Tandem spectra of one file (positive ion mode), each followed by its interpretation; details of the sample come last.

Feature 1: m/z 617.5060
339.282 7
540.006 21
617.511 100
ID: Reads as inorganic or metal-containing ion. A better scan would help confirm this. RT = 764 s

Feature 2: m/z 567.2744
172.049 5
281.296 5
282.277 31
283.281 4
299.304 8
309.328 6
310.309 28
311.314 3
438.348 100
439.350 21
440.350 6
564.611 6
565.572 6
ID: Tentative composition C23H40N6NaO9+. The call may need more than this one scan. Some main peaks are unassigned, so the spectrum may be mixed. RT = 650 s

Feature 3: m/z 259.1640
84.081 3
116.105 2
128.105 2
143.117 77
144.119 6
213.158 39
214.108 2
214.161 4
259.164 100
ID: Precursor loses CH2O2 to 213.158. Ranked ion formulas (unconfirmed): C12H23N2O4+ 0.89. Top candidate: [M+H]+ of C12H22N2O4. If C12H23N2O4+: assigned ions: 213.158 C11H21N2O2+, 143.117 C7H15N2O+. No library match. RT = 18 s

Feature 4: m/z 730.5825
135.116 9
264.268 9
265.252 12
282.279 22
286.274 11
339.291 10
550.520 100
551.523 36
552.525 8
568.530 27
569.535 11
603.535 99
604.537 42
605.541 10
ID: Ion C41H80NO9+, likely [M+H]+ of C41H79NO9; structure open. RT = 617 s.
Fragment ions: 135.116 = C10H15+ | 264.268 = C18H34N+ | 265.252 = C18H33O+ | 282.279 = C18H36NO+ | 286.274 = C17H36NO2+ | 568.530 = C35H70NO4+

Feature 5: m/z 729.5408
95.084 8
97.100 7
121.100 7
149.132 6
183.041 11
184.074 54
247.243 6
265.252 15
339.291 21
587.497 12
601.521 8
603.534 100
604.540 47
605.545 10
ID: By mass alone: 149.132 C11H17+, 121.100 C9H13+, 97.100 C7H13+. Formula: undetermined. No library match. RT = 557 s

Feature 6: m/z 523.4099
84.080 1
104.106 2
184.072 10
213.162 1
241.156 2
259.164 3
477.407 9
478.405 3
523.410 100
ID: By mass alone: 104.106 C5H14NO+, 84.080 C5H10N+. Formula: undetermined. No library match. RT = 469 s

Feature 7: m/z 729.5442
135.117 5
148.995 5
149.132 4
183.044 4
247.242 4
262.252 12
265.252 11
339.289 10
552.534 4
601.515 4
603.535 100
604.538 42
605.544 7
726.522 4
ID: Tentatively CCCCCCCCC=CCCCCCCCC(=O)OCC(COP(=O)(O)OCC)OC(=O)CCCCCCCC=CCCCCCCCC or a related isomer (C41H77O8P, [M+H]+). Likely class: Glycerophospholipids. RT = 641 s.
Structure candidates for C41H77O8P [M+H]+, most likely first: CCCCCCCCC=CCCCCCCCC(=O)OCC(COP(=O)(O)OCC)OC(=O)CCCCCCCC=CCCCCCCCC, p=0.63 | CCCCCCCCC=CCCCCCCCC(=O)OCC(COP(=O)(OC)OC)OC(=O)CCCCCCCC=CCCCCCCCC, p=0.07 | CCCCCCCC=CCCCCCCCC(=O)OCC(COP(=O)(O)OCC)OC(=O)CCCCCCCC=CCCCCCCCCC, p=0.05 | none of these, p=0.25
Fragment ions: 135.117 = C10H15+ | 265.252 = C18H33O+ | 339.289 = C21H39O3+ | 601.515 = C39H69O4+ | 603.535 = C39H71O4+

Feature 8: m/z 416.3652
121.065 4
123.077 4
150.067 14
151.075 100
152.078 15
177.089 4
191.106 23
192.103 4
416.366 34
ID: Ranked ion formulas (unconfirmed): C24H51NO2P+ 0.09. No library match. RT = 608 s

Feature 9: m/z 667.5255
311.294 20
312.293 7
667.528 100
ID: Tentative composition C41H72NaO5+. RT = 741 s.
Fragment ions: 311.294 = C20H39O2+ | 667.528 = C41H72NaO5+ (precursor)

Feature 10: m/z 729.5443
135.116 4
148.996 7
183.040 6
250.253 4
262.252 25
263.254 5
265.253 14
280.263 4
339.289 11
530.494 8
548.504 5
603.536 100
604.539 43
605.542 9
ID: Composition C41H78O8P+; not identified further. RT = 604 s

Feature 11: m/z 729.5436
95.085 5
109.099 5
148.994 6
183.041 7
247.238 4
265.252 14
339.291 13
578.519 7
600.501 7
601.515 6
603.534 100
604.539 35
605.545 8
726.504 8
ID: Tentatively CCCCCCCCC=CCCCCCCCC(=O)OCC(COP(=O)(O)OCC)OC(=O)CCCCCCCC=CCCCCCCCC or a related isomer (C41H77O8P, [M+H]+). Likely class: Glycerophospholipids. RT = 678 s.
Structure candidates for C41H77O8P [M+H]+, most likely first: CCCCCCCCC=CCCCCCCCC(=O)OCC(COP(=O)(O)OCC)OC(=O)CCCCCCCC=CCCCCCCCC, p=0.65 | CCCCCCCCC=CCCCCCCCC(=O)OCC(COP(=O)(OC)OC)OC(=O)CCCCCCCC=CCCCCCCCC, p=0.07 | CCCCCCCC=CCCCCCCCC(=O)OCC(COP(=O)(O)OCC)OC(=O)CCCCCCCC=CCCCCCCCCC, p=0.05 | none of these, p=0.23
Fragment ions: 95.085 = C7H11+ | 265.252 = C18H33O+ | 601.515 = C39H69O4+ | 603.534 = C39H71O4+

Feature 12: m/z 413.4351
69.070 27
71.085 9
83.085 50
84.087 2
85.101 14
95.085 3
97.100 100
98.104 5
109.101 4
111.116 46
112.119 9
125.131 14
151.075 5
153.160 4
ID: Tentative composition C27H57O2+. RT = 661 s.
Structure candidates for C27H56O2 [M+H]+, most likely first: heptacosane-1,27-diol, OCCCCCCCCCCCCCCCCCCCCCCCCCCCO, p=0.31 | none of these, p=0.69
Fragment ions: 69.070 = C5H9+ | 71.085 = C5H11+ | 83.085 = C6H11+ | 85.101 = C6H13+ | 97.100 = C7H13+ | 109.101 = C8H13+ | 111.116 = C8H15+ | 125.131 = C9H17+

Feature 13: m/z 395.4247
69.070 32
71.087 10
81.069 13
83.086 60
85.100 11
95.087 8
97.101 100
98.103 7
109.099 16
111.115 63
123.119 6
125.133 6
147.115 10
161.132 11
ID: Tentative composition C27H55O+. RT = 662 s.
Structure candidates for C27H54O [M+H]+, most likely first: heptacos-19-en-10-ol, CCCCCCCC=CCCCCCCCCC(O)CCCCCCCCC, p=0.06 | heptacos-18-en-6-ol, CCCCCCCCC=CCCCCCCCCCCCC(O)CCCCC, p=0.04 | heptacos-18-en-10-ol, CCCCCCCCC=CCCCCCCCC(O)CCCCCCCCC, p=0.04 | none of these, p=0.86
Fragment ions: 69.070 = C5H9+ | 81.069 = C6H9+ | 83.086 = C6H11+ | 85.100 = C6H13+ | 97.101 = C7H13+ | 109.099 = C8H13+ | 111.115 = C8H15+

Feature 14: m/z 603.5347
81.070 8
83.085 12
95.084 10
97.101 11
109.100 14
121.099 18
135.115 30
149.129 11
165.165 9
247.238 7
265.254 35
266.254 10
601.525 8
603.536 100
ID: By mass alone: 97.101 C7H13+, 95.084 C7H11+, 83.085 C6H11+, 81.070 C6H9+. Formula: undetermined. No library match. RT = 600 s

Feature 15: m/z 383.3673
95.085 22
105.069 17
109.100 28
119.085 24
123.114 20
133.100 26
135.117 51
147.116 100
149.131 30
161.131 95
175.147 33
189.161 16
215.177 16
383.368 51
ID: Ranked ion formulas (unconfirmed): C28H47+ 0.77. If C28H47+: main product ions: 215.177 C16H23+, 189.161 C14H21+, 175.147 C13H19+, 161.131 C12H17+, 149.131 C11H17+, 147.116 C11H15+, 135.117 C10H15+, 133.100 C10H13+, 119.085 C9H11+, 109.100 C8H13+, 105.069 C8H9+, 95.085 C7H11+. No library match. RT = 677 s

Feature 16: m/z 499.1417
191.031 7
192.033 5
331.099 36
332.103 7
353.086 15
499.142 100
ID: Ion C20H28NaO13+, likely [M+Na]+ of C20H28O13; structure open. RT = 55 s.
Fragment ions: 353.086 = C16H17O9+ | 499.142 = C20H28NaO13+ (precursor)

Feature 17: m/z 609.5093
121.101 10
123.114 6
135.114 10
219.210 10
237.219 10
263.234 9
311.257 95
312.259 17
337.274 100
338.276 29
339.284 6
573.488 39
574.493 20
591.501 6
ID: By mass alone: 121.101 C9H13+. Ranked ion formulas (unconfirmed): C38H65N4O2+ 0.15. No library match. RT = 634 s

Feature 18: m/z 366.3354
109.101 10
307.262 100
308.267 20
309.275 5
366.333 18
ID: Ion C23H44NO2+, likely [M]+ of C23H44NO2; structure open. RT = 449 s.
Fragment ions: 109.101 = C8H13+ | 307.262 = C20H35O2+ (loss of C3H9N) | 309.275 = C20H37O2+ (loss of C3H7N) | 366.333 = C23H44NO2+ (precursor)

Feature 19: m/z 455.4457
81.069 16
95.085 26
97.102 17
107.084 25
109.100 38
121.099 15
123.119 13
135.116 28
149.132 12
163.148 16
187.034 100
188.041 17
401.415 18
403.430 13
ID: Tentative composition C29H59O3+. RT = 645 s

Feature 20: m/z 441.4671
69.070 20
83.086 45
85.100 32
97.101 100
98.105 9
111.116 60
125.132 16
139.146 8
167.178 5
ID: Ion C29H61O2+, likely [M+H]+ of C29H60O2; structure open. RT = 694 s.
Fragment ions: 69.070 = C5H9+ | 83.086 = C6H11+ | 85.100 = C6H13+ | 97.101 = C7H13+ | 111.116 = C8H15+ | 125.132 = C9H17+ | 139.146 = C10H19+ | 167.178 = C12H23+

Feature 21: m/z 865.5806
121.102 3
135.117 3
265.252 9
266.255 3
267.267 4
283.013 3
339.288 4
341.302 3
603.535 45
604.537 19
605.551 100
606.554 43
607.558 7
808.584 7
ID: Composition C45H86O13P+; not identified further. Likely class: Glycerophospholipids. RT = 544 s.
Fragment ions: 265.252 = C18H33O+ | 339.288 = C21H39O3+ | 603.535 = C39H71O4+

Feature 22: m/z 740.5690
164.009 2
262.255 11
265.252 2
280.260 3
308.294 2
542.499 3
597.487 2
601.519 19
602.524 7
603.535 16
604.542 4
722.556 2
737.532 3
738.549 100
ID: Tentative composition C42H78NO9+. A better scan would help confirm this. RT = 602 s

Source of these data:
Source given for the study: food metagenome
Instrument: maXis
Study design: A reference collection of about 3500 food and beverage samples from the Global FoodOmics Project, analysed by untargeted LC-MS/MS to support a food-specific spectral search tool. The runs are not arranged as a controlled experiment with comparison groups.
Sample: material: food and beverage; extract: ethanol; method: C18 RP-UHPLC, Bruker maXis Impact Q-TOF, positive mode LC-MS/MS
Dataset: Global Foodomics dataset 3500
Tags: food
Accession: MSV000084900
